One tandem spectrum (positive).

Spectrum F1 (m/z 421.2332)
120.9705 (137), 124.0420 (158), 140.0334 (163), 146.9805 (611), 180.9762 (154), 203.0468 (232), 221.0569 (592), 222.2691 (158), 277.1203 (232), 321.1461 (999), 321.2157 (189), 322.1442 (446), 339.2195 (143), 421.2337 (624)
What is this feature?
Best ion formula, uncertain: C18H39NaO7P+. Elutes at 7.1 min.

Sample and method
Species named by the depositors: Homo sapiens
MS platform: maXis
Preparation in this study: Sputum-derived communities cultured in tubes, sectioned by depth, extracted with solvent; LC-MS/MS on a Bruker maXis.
Sample: material: sputum culture section; treatment: untreated
Title: 3D WinCF Tubes
Repository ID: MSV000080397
